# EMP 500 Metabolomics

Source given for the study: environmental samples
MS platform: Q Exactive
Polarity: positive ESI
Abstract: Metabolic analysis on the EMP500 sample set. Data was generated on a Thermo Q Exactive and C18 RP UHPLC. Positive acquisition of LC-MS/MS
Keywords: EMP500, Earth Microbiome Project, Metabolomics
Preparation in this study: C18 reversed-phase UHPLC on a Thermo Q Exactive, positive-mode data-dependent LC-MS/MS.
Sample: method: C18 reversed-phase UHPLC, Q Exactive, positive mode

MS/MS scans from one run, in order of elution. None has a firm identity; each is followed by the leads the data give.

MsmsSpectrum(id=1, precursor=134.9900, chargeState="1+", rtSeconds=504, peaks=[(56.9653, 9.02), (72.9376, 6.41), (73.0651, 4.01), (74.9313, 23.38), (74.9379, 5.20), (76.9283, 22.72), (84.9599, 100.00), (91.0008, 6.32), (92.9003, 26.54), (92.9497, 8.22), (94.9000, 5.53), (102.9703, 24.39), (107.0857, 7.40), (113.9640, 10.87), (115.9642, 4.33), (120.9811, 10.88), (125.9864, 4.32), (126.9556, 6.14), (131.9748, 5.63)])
Reads as inorganic or metal-containing ion. Estimated probability 0.80.

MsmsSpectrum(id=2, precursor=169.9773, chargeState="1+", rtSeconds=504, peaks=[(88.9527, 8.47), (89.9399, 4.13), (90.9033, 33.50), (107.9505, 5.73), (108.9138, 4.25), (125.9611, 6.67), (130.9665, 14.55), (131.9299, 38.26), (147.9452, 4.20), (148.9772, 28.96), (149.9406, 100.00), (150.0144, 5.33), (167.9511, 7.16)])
Reads as inorganic or metal-containing ion. Estimated probability 0.80.

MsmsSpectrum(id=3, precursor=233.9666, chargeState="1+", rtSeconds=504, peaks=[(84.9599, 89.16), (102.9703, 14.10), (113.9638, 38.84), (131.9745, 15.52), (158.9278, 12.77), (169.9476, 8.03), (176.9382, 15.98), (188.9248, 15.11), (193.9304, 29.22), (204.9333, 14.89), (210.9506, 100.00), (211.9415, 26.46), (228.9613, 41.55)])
Reads as inorganic or metal-containing ion. Estimated probability 0.80.

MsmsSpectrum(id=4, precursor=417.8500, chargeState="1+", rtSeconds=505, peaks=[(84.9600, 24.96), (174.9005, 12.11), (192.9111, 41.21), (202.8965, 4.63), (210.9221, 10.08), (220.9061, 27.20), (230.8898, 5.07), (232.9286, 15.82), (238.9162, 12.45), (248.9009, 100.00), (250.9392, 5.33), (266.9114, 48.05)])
Reads as inorganic or metal-containing ion. Estimated probability 0.80.

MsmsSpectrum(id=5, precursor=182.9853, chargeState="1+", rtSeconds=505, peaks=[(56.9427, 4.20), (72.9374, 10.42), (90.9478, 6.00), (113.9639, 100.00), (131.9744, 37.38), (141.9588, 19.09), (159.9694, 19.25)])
Reads as inorganic or metal-containing ion. Estimated probability 0.80.

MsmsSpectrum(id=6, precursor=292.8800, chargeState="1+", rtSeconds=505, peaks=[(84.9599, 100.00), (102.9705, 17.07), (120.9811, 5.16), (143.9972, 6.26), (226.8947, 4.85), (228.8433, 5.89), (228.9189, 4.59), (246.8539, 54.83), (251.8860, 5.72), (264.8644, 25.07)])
Reads as inorganic or metal-containing ion. Estimated probability 0.80.

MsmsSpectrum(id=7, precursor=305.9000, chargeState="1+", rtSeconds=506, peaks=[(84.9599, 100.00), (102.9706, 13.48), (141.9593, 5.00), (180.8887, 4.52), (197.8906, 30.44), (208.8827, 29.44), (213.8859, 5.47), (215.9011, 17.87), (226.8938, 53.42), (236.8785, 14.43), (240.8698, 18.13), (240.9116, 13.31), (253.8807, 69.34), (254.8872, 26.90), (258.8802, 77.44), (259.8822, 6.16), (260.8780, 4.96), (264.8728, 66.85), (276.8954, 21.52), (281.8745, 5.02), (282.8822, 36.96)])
Reads as inorganic or metal-containing ion. Estimated probability 0.80.

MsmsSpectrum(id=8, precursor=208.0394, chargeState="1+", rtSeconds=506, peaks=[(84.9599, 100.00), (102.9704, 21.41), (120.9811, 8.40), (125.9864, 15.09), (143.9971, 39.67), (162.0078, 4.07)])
Likely calcium adduct ion: CaC7H10N3O2+. Estimated probability 0.80.

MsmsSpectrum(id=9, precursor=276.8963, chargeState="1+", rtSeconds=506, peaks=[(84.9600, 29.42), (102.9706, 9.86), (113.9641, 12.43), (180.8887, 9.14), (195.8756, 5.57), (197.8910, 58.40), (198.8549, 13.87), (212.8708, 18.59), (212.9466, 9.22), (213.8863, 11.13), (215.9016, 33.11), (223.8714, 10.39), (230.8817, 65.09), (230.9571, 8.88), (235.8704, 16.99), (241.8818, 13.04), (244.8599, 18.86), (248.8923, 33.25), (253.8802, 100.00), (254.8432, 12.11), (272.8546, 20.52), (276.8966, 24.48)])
Reads as inorganic or metal-containing ion. Estimated probability 0.80.

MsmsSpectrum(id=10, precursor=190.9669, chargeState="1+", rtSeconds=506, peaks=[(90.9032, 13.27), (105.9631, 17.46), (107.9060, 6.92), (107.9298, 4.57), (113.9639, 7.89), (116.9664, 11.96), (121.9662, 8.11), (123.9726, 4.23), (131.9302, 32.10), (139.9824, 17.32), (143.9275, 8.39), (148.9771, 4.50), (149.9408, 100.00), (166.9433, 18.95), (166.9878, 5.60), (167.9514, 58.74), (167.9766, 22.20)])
Reads as inorganic or metal-containing ion. Estimated probability 0.80.

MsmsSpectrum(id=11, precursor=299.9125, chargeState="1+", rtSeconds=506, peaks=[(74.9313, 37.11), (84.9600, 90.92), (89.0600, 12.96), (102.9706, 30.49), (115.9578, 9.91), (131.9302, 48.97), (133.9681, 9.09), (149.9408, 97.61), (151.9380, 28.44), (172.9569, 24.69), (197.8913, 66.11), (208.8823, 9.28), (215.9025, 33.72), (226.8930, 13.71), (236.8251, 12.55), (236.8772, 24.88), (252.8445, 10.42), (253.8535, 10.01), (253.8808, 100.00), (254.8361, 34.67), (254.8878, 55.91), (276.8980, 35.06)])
Reads as inorganic or metal-containing ion. Estimated probability 0.80.

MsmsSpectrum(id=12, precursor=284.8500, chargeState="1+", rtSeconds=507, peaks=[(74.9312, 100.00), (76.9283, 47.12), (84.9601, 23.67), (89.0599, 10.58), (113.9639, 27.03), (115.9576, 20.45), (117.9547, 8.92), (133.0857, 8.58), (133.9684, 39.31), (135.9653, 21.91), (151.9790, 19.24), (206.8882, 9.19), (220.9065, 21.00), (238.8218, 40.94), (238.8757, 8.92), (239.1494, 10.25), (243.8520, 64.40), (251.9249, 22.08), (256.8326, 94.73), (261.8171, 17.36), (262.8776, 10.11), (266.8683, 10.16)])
Reads as inorganic or metal-containing ion. Estimated probability 0.80.

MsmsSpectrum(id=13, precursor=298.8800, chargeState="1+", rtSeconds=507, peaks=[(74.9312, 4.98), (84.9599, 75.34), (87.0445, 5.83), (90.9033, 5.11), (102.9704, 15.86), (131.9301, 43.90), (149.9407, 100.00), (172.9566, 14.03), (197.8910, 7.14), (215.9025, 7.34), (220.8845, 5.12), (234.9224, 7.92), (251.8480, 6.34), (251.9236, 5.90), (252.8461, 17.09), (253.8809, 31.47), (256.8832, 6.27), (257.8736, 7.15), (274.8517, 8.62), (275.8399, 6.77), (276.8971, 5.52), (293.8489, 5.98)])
Reads as inorganic or metal-containing ion. Estimated probability 0.80.

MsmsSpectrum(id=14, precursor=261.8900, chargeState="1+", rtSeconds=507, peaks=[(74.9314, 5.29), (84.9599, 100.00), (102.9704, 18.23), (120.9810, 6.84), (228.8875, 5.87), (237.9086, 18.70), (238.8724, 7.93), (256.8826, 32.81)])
Reads as inorganic or metal-containing ion. Estimated probability 0.80.

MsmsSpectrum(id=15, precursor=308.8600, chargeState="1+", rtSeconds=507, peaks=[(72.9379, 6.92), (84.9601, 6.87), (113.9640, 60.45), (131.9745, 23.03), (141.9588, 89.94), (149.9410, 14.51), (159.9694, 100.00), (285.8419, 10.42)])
Reads as inorganic or metal-containing ion. Estimated probability 0.80.
